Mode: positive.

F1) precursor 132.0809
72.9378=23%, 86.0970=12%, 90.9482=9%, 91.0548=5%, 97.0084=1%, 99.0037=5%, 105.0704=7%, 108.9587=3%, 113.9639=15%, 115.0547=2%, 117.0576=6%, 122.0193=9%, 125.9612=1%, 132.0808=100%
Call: Tentative composition C9H10N+. Retention time: 155 s.

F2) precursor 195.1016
58.0659=32%, 93.0703=20% (C7H9+), 107.0493=11% (C7H7O+ (C4H8O2 lost)), 107.0857=14% (C8H11+ (C3H4O3 lost)), 111.0442=28% (C6H7O2+ (C5H8O lost)), 117.0704=14% (C9H9+ (C2H6O3 lost)), 131.0858=34% (C10H11+ (CH2O2 + H2O lost)), 135.0440=100% (C8H7O2+ (C3H8O lost)), 135.0802=35% (C9H11O+ (C2H4O2 lost)), 138.0657=10%, 149.0957=43% (C10H13O+ (CH2O2 lost)), 159.0803=29% (C11H11O+ (2 H2O lost)), 177.0911=59% (C11H13O2+ (H2O lost)), 195.1009=31% (C11H15O3+ precursor)
Call: Ion C11H15O3+, likely [M+H]+ of C11H14O3; structure open. Retention time: 155 s.

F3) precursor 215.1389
56.0503=13% (C3H6N+), 70.0658=11% (C4H8N+), 84.9601=12%, 86.0970=18% (C5H12N+), 95.0861=14% (C7H11+), 109.1017=16% (C8H13+), 137.0957=11% (C9H13O+ (CH6N2O2 lost)), 154.1226=100% (C9H16NO+ (CH3NO2 lost)), 155.0851=10%, 157.0264=64%, 169.1008=20%, 172.1328=26% (C9H18NO2+ (HNCO lost)), 187.1113=24%, 215.1422=9%
Call: Ion C10H19N2O3+, likely [M+H]+ of C10H18N2O3; structure open. Retention time: 156 s.
Possible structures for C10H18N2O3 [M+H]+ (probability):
  Dethiobiotin, CC1NC(=O)NC1CCCCCC(=O)O: 0.15
  CC(C)CC1NC(=O)C(C(C)O)NC1=O: 0.05
  something else: 0.80

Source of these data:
Sample origin: Rattus norvegicus
Instrument: Q Exactive
Sample metadata: treatment: control diet; material: feces; extract: methanol-water methanol-water (1:1); time: time point 2; latitude and longitude as deposited: 42.06 N, 87.67 W; strain: Sprague Dawley; method: C18 reverse phase, positive mode, Q Exactive
Data set: ONR Primary - Stool and Plasma
Repository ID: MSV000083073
